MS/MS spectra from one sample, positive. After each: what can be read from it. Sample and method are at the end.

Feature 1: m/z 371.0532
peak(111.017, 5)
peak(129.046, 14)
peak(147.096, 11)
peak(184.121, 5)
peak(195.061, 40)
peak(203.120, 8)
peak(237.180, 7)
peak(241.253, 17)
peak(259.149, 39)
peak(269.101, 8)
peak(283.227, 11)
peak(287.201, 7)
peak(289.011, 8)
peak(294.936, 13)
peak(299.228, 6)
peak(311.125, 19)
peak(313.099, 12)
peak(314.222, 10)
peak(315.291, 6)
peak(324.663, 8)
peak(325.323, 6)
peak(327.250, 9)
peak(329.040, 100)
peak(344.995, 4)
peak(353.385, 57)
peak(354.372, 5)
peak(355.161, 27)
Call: Reads as metal adduct ion. This scan alone may not settle the call. Confidence 0.76. Eluted at 38.6 min.

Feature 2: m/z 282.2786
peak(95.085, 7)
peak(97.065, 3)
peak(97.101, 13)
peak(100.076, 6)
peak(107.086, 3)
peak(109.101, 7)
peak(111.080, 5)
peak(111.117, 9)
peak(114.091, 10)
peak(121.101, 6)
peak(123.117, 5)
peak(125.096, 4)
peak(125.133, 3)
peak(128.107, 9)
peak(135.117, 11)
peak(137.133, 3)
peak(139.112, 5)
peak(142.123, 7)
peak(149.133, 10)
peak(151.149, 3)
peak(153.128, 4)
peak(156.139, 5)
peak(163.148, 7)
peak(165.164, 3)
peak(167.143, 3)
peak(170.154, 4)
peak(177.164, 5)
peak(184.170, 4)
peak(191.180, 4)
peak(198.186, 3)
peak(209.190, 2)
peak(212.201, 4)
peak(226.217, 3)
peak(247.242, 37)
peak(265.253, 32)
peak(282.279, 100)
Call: A weak lead: FA 18:1 amide, C18H35NO, [M+H]+. Confidence 0.61. Eluted at 39.1 min.
Annotated peaks: 282.279 C18H36NO+ (precursor); 265.253 C18H33O+; 247.242 C18H31+; 226.217 C14H28NO+; 212.201 C13H26NO+; 209.190 C14H25O+; 198.186 C12H24NO+; 184.170 C11H22NO+; 170.154 C10H20NO+; 167.143 C11H19O+; 165.164 C12H21+; 156.139 C9H18NO+; 153.128 C10H17O+; 151.149 C11H19+; 149.133 C11H17+; 142.123 C8H16NO+; 139.112 C9H15O+; 137.133 C10H17+; 135.117 C10H15+; 128.107 C7H14NO+; 125.133 C9H17+; 125.096 C8H13O+; 123.117 C9H15+; 121.101 C9H13+; 114.091 C6H12NO+; 111.117 C8H15+; 111.080 C7H11O+; 109.101 C8H13+; 107.086 C8H11+; 100.076 C5H10NO+; 97.101 C7H13+; 97.065 C6H9O+; 95.085 C7H11+

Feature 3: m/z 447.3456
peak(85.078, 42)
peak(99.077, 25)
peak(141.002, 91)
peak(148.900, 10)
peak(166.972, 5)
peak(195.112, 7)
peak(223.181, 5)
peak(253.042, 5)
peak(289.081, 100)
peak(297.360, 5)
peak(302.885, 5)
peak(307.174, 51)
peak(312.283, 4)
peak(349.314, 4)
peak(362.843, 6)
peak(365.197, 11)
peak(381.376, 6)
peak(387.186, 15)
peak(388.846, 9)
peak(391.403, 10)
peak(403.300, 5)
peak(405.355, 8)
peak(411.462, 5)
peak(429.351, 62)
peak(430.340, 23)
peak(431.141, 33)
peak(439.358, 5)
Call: Best ion formula, uncertain: C28H47O4+. Some main peaks are unassigned, so the spectrum may be mixed. Eluted at 40.1 min.

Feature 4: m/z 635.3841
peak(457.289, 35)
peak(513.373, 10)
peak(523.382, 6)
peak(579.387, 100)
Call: Candidate ion formulas, none certain: C36H56N2NaO4S+, score 0.09. Eluted at 41.1 min.

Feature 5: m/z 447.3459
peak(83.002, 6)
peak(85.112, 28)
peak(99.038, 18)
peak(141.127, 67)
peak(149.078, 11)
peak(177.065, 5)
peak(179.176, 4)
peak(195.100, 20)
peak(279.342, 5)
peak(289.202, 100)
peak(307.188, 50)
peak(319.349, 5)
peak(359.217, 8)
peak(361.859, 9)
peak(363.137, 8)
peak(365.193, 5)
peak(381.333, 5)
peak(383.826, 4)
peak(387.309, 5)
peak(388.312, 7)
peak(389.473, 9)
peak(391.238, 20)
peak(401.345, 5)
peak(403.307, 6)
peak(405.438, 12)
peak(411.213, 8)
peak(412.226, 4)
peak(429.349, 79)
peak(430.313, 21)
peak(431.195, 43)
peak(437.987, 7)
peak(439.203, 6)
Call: Best ion formula, uncertain: C28H47O4+. Some main peaks are unassigned, so the spectrum may be mixed. Eluted at 38.9 min.

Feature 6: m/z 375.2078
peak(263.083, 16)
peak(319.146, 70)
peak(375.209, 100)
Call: Mass differences fit C4H8 to 319.146. Candidate ion formulas, none certain: C23H32ClO2+, score 0.27. Eluted at 40.7 min.

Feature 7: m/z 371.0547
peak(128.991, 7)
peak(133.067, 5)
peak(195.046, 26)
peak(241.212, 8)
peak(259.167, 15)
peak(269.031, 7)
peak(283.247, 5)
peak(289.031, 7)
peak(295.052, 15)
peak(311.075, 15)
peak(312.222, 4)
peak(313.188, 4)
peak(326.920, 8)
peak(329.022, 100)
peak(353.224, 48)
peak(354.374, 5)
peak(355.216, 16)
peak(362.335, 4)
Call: Reads as metal adduct ion. This scan alone may not settle the call. Confidence 0.69. Eluted at 41.0 min.

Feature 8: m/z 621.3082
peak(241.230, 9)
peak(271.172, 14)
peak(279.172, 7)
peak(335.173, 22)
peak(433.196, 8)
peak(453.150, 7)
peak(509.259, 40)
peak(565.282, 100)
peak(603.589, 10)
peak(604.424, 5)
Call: Composition C33H51O7P2+; not identified further. This scan alone may not settle the call. Eluted at 41.3 min.

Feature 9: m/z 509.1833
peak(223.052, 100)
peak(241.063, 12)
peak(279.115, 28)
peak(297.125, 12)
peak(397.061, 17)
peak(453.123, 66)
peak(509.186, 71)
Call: Reads as metal adduct ion. Confidence 0.66. Eluted at 37.6 min.

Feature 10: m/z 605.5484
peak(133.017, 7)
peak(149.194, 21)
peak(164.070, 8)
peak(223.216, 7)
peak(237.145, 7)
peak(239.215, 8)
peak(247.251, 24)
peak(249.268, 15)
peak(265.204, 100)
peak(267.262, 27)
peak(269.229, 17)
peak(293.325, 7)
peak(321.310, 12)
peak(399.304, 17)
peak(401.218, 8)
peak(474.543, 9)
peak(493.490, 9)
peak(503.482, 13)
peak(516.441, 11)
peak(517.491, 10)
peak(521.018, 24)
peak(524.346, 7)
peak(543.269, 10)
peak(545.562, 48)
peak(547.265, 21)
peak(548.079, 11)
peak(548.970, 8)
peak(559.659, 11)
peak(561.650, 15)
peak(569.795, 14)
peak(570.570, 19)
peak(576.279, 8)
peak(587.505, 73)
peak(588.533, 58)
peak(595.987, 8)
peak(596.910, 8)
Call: Composition C39H73O4+; not identified further. This scan alone may not settle the call. Eluted at 36.8 min.

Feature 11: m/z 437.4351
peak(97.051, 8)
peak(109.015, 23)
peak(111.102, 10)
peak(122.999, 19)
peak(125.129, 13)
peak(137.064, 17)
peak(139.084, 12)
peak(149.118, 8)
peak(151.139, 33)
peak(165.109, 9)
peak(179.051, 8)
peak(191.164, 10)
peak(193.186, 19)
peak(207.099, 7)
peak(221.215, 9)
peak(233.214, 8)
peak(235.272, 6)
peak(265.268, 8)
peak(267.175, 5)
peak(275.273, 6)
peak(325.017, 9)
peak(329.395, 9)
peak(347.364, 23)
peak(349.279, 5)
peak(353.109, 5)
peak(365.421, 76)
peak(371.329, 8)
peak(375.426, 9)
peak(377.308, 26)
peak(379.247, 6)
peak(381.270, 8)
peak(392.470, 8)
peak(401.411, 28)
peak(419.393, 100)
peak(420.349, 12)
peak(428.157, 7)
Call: Composition C29H57O2+; not identified further. This scan alone may not settle the call. Some main peaks are unassigned, so the spectrum may be mixed. Eluted at 40.4 min.

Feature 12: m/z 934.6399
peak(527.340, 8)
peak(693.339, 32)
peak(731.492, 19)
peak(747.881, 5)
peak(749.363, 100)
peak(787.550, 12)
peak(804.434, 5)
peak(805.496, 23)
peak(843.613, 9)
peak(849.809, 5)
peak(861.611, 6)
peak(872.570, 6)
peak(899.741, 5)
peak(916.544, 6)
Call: Best ion formula, uncertain: C56H88NO10+. This scan alone may not settle the call. Some main peaks are unassigned, so the spectrum may be mixed. Eluted at 41.4 min.

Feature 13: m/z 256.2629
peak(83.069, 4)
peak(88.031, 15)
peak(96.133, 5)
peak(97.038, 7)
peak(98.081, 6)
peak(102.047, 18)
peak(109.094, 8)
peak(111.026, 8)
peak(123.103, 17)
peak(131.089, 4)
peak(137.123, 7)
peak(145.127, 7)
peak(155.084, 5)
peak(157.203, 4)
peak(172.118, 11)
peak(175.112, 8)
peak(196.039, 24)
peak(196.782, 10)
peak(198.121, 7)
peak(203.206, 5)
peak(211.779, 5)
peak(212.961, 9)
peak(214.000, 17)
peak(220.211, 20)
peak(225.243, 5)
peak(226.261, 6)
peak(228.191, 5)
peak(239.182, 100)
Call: Best ion formula, uncertain: C16H34NO+. This scan alone may not settle the call. Some main peaks are unassigned, so the spectrum may be mixed. Eluted at 39.3 min.

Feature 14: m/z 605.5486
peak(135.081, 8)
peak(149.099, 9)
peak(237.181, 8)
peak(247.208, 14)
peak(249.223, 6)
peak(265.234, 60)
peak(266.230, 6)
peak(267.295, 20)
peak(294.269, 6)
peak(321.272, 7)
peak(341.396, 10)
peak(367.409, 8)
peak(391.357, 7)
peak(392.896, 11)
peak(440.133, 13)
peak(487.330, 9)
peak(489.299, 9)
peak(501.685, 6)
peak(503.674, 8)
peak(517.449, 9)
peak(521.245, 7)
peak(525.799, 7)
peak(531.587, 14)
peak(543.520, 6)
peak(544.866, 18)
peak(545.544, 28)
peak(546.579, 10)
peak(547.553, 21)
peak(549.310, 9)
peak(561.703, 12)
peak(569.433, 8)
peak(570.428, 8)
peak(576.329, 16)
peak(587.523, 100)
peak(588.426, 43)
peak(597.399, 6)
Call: Composition C39H73O4+; not identified further. This scan alone may not settle the call. Eluted at 39.4 min.

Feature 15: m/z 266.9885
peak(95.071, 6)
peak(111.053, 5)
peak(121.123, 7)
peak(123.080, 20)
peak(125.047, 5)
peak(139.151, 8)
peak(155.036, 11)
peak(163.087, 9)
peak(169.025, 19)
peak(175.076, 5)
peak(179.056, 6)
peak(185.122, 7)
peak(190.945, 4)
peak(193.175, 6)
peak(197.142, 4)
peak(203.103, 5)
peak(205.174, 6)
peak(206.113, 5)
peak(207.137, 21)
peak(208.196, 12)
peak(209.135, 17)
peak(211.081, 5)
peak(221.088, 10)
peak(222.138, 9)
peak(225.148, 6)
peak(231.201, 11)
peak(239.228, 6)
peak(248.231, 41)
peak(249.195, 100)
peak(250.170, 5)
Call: Reads as inorganic or metal-containing ion. This scan alone may not settle the call. Confidence 0.78. Eluted at 39.1 min.

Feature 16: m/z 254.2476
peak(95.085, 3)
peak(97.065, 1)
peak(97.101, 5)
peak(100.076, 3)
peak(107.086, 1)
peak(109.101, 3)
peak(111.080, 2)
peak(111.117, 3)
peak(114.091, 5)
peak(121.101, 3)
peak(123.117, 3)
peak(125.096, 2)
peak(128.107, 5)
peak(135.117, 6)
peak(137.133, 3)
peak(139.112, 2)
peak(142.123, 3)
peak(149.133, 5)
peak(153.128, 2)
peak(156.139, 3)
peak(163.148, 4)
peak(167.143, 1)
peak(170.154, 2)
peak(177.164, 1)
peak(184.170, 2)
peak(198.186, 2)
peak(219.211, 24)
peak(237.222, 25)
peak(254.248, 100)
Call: A weak lead: FA 16:1 amide, C16H31NO, [M+H]+. Confidence 0.64. Eluted at 36.6 min.
Annotated peaks: 254.248 C16H32NO+ (precursor); 237.222 C16H29O+; 219.211 C16H27+; 198.186 C12H24NO+; 184.170 C11H22NO+; 177.164 C13H21+; 170.154 C10H20NO+; 167.143 C11H19O+; 156.139 C9H18NO+; 153.128 C10H17O+; 142.123 C8H16NO+; 139.112 C9H15O+; 137.133 C10H17+; 135.117 C10H15+; 128.107 C7H14NO+; 125.096 C8H13O+; 123.117 C9H15+; 121.101 C9H13+; 114.091 C6H12NO+; 111.117 C8H15+; 111.080 C7H11O+; 109.101 C8H13+; 107.086 C8H11+; 100.076 C5H10NO+; 97.101 C7H13+; 97.065 C6H9O+; 95.085 C7H11+

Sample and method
Sample origin: Homo sapiens
Mass spectrometer: LTQ Orbitrap Velos
Time: 24 hours
Material: Calu-3 2B4 cells
Treatment: MERS-CoV expressing RFP infection
Method: lipidomics, positive mode
Dataset: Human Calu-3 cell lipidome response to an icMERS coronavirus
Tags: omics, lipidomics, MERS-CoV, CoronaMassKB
